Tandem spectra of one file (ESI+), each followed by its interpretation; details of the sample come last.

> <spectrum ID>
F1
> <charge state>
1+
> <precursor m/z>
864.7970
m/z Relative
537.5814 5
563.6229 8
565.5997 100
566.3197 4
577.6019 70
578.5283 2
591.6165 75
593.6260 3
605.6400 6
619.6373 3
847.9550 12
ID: The ion is C54H106NO6+. A better scan would help confirm this. Observed at 4302 s.

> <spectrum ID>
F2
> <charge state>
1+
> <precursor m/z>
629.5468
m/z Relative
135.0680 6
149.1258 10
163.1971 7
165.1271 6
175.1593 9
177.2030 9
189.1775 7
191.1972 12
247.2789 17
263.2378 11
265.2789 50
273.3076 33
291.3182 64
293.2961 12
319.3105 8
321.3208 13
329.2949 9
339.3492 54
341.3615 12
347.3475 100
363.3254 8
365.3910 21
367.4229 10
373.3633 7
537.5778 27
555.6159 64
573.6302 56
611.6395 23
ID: The ion is C41H73O4+. A better scan would help confirm this. Much of the strong signal is not assigned to this ion. Observed at 4303 s.

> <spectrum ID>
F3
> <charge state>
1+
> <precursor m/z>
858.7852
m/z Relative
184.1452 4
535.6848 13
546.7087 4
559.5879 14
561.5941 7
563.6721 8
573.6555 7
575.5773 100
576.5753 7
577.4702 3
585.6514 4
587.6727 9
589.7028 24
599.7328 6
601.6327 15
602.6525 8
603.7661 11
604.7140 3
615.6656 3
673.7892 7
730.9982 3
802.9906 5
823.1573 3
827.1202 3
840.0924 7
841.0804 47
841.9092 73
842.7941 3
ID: Tentative composition C55H104NO5+. A better scan would help confirm this. Observed at 4305 s.

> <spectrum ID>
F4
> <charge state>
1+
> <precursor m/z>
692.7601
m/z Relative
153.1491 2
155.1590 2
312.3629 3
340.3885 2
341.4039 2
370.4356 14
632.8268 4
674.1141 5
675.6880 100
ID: Reads as inorganic or metal-containing ion. A better scan would help confirm this. (p = 0.75). Observed at 4306 s.

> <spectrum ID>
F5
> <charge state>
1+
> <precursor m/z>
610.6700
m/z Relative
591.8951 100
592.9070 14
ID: Reads as inorganic or metal-containing ion. A better scan would help confirm this. (p = 0.59). Observed at 4308 s.

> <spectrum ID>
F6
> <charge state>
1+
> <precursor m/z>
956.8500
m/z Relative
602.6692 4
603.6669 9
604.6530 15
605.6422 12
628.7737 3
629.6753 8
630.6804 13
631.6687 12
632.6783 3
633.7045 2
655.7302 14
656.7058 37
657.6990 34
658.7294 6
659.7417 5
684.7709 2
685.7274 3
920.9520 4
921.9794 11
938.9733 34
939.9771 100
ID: Tentative composition C61H112NO6+. What was isolated is the M+2 isotope of that ion. Observed at 4308 s.

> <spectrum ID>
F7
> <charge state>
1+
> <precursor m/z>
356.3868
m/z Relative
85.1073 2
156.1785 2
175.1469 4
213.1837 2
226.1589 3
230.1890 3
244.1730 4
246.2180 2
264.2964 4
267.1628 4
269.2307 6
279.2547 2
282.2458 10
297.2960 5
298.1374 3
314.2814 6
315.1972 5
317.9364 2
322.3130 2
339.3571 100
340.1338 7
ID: Tentative composition C23H50NO+. Observed at 4309 s.

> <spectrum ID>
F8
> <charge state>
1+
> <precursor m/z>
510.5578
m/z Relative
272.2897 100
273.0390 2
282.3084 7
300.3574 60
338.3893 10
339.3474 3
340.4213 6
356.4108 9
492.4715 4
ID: The ion is C34H72NO+. A better scan would help confirm this. Much of the strong signal is not assigned to this ion. Observed at 4309 s.

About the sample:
Organism or sample type: Homo sapiens
Instrument: LTQ Orbitrap Velos
Study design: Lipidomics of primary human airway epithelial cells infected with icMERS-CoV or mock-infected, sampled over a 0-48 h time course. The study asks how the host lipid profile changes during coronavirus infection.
Material: primary human airway epithelial cells
Time: 24 h
Method: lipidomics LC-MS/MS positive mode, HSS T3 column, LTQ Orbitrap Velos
Treatment: icMERS-CoV infection
Data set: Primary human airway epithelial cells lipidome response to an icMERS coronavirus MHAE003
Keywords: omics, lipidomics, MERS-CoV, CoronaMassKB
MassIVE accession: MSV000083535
